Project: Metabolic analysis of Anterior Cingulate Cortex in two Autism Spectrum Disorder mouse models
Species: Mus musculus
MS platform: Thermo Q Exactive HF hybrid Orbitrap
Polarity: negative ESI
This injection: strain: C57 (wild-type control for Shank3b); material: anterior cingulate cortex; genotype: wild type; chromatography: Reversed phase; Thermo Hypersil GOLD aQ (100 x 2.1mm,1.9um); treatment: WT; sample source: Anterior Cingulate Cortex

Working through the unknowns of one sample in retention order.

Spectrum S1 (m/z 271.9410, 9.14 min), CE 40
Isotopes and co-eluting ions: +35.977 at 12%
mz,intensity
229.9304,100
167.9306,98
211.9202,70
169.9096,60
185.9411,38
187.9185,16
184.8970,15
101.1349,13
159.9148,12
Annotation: Likely inorganic or metal-containing ion.

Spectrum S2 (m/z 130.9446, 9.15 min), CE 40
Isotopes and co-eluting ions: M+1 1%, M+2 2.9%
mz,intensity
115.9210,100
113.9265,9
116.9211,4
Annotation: Likely inorganic or metal-containing ion.

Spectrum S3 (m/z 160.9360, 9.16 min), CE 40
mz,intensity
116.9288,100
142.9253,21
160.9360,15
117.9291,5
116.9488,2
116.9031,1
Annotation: Likely inorganic or metal-containing ion.

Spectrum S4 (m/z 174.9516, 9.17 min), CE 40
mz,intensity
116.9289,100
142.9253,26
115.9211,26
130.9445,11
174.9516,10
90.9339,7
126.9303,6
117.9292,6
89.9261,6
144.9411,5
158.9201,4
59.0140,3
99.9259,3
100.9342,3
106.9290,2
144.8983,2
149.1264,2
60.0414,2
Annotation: Likely inorganic or metal-containing ion.

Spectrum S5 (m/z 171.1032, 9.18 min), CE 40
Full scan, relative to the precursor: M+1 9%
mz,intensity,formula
171.1031,100,C9H15O3- precursor
127.1129,8,C8H15O-
140.9006,5,
Annotation: Best ion formula, uncertain: C9H15O3-.

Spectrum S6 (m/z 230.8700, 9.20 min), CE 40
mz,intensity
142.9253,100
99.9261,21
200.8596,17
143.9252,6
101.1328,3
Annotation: Likely inorganic or metal-containing ion. The spectrum may be mixed.

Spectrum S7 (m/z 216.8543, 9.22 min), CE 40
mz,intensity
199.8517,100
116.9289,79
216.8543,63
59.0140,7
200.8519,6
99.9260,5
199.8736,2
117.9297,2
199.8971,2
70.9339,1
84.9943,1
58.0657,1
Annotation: Likely inorganic or metal-containing ion.

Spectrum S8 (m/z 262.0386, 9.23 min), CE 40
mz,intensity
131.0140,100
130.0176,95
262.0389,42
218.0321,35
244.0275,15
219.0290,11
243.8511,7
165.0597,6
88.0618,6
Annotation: Likely metal adduct ion.

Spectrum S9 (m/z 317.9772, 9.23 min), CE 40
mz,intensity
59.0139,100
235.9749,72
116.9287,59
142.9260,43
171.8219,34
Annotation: Likely inorganic or metal-containing ion.

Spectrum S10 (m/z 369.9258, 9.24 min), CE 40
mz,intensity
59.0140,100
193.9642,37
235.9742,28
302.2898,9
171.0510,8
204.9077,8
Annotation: Likely inorganic or metal-containing ion.

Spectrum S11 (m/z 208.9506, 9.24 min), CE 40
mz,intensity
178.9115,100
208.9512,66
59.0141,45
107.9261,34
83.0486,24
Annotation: Likely inorganic or metal-containing ion. This scan alone may not settle the call.

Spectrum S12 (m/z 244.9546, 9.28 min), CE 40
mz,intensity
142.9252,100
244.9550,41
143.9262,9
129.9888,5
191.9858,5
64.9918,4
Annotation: Likely inorganic or metal-containing ion.

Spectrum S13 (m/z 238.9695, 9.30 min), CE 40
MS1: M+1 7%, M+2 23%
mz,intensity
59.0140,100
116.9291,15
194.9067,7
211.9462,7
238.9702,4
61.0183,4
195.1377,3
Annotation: Ranked ion formulas (unconfirmed): C6H7O6S2- 0.48. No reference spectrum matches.

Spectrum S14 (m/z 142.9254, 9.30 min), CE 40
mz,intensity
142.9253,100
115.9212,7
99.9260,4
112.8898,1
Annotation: Best ion formula, uncertain: C3BrN2-. This scan alone may not settle the call.

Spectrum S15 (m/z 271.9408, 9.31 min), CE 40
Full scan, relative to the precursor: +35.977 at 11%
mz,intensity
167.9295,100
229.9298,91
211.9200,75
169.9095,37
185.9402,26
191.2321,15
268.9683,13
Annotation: Likely inorganic or metal-containing ion.

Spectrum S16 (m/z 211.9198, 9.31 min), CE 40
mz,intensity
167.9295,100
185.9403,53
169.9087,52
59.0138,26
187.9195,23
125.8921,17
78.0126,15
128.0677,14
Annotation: Likely inorganic or metal-containing ion.

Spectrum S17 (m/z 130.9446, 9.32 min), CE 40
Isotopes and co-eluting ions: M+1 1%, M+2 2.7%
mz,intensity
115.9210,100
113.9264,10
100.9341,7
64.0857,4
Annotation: Likely inorganic or metal-containing ion.

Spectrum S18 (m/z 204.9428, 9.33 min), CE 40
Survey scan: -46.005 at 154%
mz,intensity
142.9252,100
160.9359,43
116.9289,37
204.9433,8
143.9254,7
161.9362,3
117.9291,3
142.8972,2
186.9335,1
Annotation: Likely inorganic or metal-containing ion.

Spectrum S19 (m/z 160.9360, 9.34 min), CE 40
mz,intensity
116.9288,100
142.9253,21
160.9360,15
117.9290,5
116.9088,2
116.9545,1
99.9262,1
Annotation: Likely inorganic or metal-containing ion.

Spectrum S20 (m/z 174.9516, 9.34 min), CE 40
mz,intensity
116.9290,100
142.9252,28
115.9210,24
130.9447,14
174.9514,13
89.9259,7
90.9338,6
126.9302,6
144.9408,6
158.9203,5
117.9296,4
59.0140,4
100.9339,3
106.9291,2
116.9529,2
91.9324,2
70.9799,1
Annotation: Likely inorganic or metal-containing ion.

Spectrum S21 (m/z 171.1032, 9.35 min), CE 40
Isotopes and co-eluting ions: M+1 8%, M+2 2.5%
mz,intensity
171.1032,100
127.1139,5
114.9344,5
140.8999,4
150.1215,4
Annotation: The ion is C9H15O3-.

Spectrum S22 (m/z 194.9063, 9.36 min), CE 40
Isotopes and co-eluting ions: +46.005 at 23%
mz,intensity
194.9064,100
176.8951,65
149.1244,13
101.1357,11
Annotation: Likely inorganic or metal-containing ion. This scan alone may not settle the call.

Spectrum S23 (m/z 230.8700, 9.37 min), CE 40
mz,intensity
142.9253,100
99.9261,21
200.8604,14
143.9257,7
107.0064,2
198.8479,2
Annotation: Likely inorganic or metal-containing ion.

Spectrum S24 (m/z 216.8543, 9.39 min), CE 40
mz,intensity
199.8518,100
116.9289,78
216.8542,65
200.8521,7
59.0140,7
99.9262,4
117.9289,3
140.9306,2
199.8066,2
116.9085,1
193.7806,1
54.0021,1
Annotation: Likely inorganic or metal-containing ion.

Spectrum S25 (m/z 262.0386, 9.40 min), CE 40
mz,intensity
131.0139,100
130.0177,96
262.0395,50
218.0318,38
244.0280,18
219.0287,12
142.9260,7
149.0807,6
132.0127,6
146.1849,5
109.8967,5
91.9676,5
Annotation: Likely metal adduct ion.
